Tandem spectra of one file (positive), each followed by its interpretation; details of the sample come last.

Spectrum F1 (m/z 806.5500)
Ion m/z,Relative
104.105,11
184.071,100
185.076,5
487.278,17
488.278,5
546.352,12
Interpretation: Ion formula probably C42H81NO11P+. Likely class: Glycerophospholipids. Retention time: 6.4 min.
Peaks:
- 104.105: C5H14NO+
- 487.278: C25H44O7P+
- 488.278: C24H43NO7P+
- 546.352: C28H53NO7P+

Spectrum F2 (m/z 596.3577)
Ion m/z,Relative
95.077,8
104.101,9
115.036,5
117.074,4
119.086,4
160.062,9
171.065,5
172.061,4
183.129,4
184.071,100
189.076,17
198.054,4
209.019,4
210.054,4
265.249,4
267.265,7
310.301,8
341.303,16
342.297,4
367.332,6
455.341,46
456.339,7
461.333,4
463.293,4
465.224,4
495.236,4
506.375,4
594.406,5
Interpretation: Ion formula probably C28H55NO10P+. A better scan would help confirm this. Retention time: 6.5 min.
Peaks:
- 119.086: C9H11+
- 171.065: C8H11O4+
- 172.061: C7H10NO4+
- 189.076: C8H13O5+
- 267.265: C18H35O+
- 341.303: C21H41O3+
- 367.332: C27H43+
- 455.341: C26H47O6+
- 456.339: C22H51NO6P+

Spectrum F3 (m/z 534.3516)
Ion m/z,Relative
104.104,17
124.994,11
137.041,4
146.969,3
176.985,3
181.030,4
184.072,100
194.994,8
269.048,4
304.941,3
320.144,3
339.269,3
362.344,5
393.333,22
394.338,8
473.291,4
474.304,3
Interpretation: Ion formula probably C27H53NO7P+. Retention time: 6.6 min.
Peaks:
- 362.344: C24H44NO+
- 393.333: C25H45O3+

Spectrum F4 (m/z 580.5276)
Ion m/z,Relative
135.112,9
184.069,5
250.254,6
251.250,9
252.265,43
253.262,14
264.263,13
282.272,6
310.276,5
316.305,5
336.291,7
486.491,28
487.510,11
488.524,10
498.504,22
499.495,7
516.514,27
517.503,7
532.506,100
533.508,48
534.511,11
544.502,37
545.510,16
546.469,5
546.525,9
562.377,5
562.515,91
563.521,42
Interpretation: Ion C36H70NO4+, likely [M+H]+ of C36H69NO4; structure open. Retention time: 8.2 min.
Peaks:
- 250.254: C17H32N+
- 310.276: C19H36NO2+
- 336.291: C21H38NO2+
- 486.491: C30H64NO3+ (C6H6O lost)
- 488.524: C34H66N+ (C2H4O4 lost)
- 498.504: C35H64N+ (CH6O4 lost)
- 516.514: C35H66NO+ (CH2O2 + H2O lost)
- 517.503: C35H65O2+ (CH5NO2 lost)
- 532.506: C35H66NO2+ (CH4O2 lost)
- 544.502: C36H66NO2+ (2 H2O lost)
- 562.515: C36H68NO3+ (H2O lost)

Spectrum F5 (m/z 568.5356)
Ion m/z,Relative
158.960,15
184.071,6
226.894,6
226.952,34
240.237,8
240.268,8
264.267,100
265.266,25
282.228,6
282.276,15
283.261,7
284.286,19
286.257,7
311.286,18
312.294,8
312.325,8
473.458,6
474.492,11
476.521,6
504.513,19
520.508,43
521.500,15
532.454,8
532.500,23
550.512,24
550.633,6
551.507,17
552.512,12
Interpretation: Ion formula probably C35H70NO4+. A better scan would help confirm this. Retention time: 8.5 min.
Peaks:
- 240.268: C16H34N+
- 264.267: C18H34N+
- 282.276: C18H36NO+
- 283.261: C18H35O2+
- 312.325: C20H42NO+
- 473.458: C29H61O4+ (C6H9N lost)
- 476.521: C33H66N+ (C2H4O4 lost)
- 504.513: C34H66NO+ (CH2O2 + H2O lost)
- 520.508: C34H66NO2+ (CH4O2 lost)
- 550.512: C35H68NO3+ (H2O lost)
- 551.507: C35H67O4+ (NH3 lost)

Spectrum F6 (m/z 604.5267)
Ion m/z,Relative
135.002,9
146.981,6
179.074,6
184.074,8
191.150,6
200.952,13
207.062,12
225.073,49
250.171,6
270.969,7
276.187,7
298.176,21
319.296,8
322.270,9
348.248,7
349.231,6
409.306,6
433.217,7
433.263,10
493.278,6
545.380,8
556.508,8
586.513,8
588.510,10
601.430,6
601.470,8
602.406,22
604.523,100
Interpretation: Ion formula C36H71NNaO4+; adduct and structure open. Another ion of the same compound would help confirm this. Retention time: 8.6 min.

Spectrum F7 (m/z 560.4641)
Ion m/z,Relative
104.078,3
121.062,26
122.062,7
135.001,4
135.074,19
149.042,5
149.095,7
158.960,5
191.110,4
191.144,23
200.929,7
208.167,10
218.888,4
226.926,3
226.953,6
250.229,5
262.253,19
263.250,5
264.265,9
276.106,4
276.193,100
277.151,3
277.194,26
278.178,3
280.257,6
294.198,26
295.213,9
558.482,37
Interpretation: Ion C35H62NO4+, likely [M+H]+ of C35H61NO4; structure open. Another ion of the same compound would help confirm this. Retention time: 9.0 min.
Peaks:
- 122.062: C7H8NO+
- 149.095: C10H13O+
- 191.144: C13H19O+
- 208.167: C13H22NO+
- 262.253: C18H32N+
- 276.193: C17H26NO2+

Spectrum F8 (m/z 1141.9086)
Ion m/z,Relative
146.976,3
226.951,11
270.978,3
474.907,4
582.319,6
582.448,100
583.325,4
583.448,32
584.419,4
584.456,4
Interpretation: Ion formula C70H122N2NaO8+; adduct and structure open. Another ion of the same compound would help confirm this. Much of the strong signal is not assigned to this ion. Retention time: 9.0 min.

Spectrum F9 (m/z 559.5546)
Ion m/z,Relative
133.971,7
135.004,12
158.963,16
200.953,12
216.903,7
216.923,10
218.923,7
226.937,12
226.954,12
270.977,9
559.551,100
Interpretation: Reads as inorganic or metal-containing ion. Retention time: 12.0 min.

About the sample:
Source given for the study: animalia
MS platform: maXis
Preparation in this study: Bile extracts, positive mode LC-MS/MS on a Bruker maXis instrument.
Method: positive mode LC-MS/MS, maXis
Material: bile
Data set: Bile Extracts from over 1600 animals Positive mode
Tags: Bile Acids, Animals, Bile Salts
